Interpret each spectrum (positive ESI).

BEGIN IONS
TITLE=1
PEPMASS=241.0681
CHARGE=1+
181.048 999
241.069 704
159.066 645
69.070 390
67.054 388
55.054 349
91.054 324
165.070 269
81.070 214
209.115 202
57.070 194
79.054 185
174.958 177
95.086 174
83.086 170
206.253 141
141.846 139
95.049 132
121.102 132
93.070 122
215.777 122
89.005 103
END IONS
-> Tentatively triacetin, CC(=O)OCC(COC(C)=O)OC(C)=O or a related isomer (C9H14O6, [M+Na]+). A better scan would help confirm this. RT = 5.3 min CE 60.
Candidates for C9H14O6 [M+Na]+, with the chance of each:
- triacetin, CC(=O)OCC(COC(C)=O)OC(C)=O 25%
- other 75%
Peaks:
- 55.054 = C4H7+
- 57.070 = C4H9+
- 67.054 = C5H7+
- 69.070 = C5H9+
- 79.054 = C6H7+
- 81.070 = C6H9+
- 83.086 = C6H11+
- 91.054 = C7H7+
- 93.070 = C7H9+
- 95.049 = C6H7O+
- 95.086 = C7H11+
- 159.066 = C7H11O4+
- 181.048 = C7H10NaO4+
- 241.069 = precursor

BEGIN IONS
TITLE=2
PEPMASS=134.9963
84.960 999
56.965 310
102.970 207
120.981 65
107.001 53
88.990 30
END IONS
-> Likely calcium adduct ion: CaC2H7O4+. RT = 5.3 min CE 60.

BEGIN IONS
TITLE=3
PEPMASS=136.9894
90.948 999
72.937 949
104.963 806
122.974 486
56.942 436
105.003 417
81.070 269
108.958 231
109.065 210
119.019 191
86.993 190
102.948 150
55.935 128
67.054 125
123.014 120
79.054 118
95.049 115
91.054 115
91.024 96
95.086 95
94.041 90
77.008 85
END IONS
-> Likely inorganic or metal-containing ion. RT = 5.3 min CE 60.

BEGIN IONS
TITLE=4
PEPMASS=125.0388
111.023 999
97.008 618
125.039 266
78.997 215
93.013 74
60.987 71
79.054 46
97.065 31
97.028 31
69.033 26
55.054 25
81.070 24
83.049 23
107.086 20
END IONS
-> Likely aluminium adduct ion: AlC2H10O4+. RT = 5.2 min CE 60.

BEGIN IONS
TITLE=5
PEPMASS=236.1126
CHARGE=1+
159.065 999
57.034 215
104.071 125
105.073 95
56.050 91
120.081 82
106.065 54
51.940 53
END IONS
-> Likely triacetin, CC(=O)OCC(COC(C)=O)OC(C)=O (C9H14O6, [M+NH4]+). RT = 5.3 min CE 60.
Candidates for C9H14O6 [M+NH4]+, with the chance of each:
- triacetin, CC(=O)OCC(COC(C)=O)OC(C)=O 79%
- 1,1-diacetyloxypropan-2-yl acetate, CC(=O)OC(C)C(OC(C)=O)OC(C)=O 4%
- other 17%
Peaks:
- 57.034 = C3H5O+
- 159.065 = C7H11O4+

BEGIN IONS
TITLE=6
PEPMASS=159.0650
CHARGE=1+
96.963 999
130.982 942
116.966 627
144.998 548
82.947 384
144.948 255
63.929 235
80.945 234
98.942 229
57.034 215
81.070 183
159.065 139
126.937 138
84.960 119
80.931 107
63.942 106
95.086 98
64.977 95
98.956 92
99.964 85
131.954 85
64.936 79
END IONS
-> Tentative composition C7H11O4+. May be an in-source fragment. Much of the strong signal is not assigned to this ion. The spectrum may be mixed. RT = 5.3 min CE 60.

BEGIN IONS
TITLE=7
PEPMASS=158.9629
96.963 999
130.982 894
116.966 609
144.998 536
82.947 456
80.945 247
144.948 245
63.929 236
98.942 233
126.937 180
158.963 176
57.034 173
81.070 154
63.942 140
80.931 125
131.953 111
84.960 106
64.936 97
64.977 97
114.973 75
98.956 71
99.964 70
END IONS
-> Likely inorganic or metal-containing ion. The spectrum may be mixed. RT = 5.3 min CE 60.

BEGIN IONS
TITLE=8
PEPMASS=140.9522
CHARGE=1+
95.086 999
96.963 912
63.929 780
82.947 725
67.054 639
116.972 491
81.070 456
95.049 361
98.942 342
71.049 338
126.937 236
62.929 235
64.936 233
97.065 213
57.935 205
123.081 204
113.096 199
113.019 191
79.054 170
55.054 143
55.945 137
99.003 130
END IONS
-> Mass differences fit C2H2O to 98.942, CO2 to 96.963. RT = 5.2 min CE 60.

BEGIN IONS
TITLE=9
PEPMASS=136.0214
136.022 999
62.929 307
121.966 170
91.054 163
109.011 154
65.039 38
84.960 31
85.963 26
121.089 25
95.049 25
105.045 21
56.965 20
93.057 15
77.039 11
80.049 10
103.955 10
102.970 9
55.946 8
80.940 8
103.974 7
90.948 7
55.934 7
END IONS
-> Tentative composition C7H6NS+. The spectrum may be mixed. RT = 5.2 min CE 60.

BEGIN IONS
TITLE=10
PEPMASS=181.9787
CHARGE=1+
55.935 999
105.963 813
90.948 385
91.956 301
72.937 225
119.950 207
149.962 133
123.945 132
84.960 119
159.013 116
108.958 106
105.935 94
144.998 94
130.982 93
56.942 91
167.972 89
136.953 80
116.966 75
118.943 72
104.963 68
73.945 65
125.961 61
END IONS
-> Likely inorganic or metal-containing ion. The spectrum may be mixed. RT = 5.2 min CE 60.

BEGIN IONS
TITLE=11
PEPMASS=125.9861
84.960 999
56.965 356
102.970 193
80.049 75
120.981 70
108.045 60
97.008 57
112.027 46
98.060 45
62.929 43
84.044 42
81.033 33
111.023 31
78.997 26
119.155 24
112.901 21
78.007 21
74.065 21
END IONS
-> Likely calcium adduct ion: CaC3H4NO2+. RT = 5.2 min CE 60.

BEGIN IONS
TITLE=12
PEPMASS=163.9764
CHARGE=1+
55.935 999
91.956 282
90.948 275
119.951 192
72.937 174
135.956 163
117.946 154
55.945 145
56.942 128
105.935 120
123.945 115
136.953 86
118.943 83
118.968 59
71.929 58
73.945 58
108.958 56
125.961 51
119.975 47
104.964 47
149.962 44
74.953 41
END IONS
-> Likely inorganic or metal-containing ion. RT = 5.2 min CE 60.

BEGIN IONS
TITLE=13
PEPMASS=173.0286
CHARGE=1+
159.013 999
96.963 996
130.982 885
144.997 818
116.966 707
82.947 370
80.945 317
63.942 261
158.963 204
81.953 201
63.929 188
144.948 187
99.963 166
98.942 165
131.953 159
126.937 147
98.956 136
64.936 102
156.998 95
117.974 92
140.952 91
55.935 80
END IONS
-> Likely inorganic or metal-containing ion. The spectrum may be mixed. RT = 5.3 min CE 60.

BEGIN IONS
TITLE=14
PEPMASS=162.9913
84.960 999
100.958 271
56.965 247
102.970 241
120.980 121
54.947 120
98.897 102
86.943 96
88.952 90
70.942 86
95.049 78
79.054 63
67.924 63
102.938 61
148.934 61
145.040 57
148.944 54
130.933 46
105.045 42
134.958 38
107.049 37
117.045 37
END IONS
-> Likely inorganic or metal-containing ion. The spectrum may be mixed. RT = 5.2 min CE 60.

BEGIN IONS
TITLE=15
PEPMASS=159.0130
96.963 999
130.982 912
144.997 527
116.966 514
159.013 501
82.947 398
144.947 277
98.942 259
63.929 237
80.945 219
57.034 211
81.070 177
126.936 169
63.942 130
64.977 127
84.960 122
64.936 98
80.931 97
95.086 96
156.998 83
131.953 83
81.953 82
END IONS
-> Likely inorganic or metal-containing ion. The spectrum may be mixed. RT = 5.3 min CE 60.

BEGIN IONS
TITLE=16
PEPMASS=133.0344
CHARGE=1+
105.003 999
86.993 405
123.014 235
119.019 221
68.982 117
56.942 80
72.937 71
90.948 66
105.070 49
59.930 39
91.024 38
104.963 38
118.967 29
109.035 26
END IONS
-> Likely magnesium adduct ion: MgC3H9O4+. RT = 5.2 min CE 60.

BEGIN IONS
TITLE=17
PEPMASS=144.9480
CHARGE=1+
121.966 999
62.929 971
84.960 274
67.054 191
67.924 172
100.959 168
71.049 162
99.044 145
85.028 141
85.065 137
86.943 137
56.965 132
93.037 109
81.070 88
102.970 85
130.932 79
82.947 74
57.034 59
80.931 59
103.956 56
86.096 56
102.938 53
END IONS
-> Likely inorganic or metal-containing ion. RT = 5.3 min CE 60.

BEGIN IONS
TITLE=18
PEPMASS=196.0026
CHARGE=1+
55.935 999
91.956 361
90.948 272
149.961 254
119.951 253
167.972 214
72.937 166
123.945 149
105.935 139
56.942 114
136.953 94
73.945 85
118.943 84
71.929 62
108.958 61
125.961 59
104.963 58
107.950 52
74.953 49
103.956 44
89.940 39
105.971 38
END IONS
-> Likely inorganic or metal-containing ion. RT = 5.2 min CE 60.

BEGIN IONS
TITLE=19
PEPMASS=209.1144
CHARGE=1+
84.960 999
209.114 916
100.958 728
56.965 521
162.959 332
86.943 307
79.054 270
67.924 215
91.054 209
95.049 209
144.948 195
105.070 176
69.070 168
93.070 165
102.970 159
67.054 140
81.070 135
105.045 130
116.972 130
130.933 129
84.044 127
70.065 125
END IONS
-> No annotation. RT = 5.2 min CE 60.

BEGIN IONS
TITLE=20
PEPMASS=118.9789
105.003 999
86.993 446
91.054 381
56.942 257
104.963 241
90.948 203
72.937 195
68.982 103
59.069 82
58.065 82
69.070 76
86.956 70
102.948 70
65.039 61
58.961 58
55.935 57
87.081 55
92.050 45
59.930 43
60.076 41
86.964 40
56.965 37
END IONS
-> Mass differences fit C2H4 to 90.948, C2H6O to 72.937. RT = 5.2 min CE 60.

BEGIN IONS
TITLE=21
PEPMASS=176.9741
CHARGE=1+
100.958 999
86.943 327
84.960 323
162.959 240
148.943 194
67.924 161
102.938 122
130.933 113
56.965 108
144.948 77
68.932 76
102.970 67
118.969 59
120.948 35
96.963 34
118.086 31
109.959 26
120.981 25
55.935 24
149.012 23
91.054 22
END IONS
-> Likely inorganic or metal-containing ion. RT = 5.3 min CE 60.

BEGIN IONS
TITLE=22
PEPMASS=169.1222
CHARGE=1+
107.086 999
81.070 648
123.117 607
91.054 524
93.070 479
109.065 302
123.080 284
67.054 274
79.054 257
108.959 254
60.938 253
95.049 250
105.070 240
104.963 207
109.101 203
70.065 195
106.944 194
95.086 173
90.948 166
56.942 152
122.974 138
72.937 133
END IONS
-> Mass differences fit CH2O2 to 123.117. The spectrum may be mixed. RT = 5.2 min CE 60.

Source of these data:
Acquired on: Thermo Q Exactive Orbitrap
Preparation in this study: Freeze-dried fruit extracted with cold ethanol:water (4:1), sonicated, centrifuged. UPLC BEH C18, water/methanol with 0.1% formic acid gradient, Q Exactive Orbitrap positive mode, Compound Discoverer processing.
Run details: run type: standard; material: cytokinin standard mix; method: positive mode, data-dependent top5 MS2; chromatography: Reversed phase; ACQUITY UPLC BEH C18 (100 x 2.1mm,1.7um)
Study: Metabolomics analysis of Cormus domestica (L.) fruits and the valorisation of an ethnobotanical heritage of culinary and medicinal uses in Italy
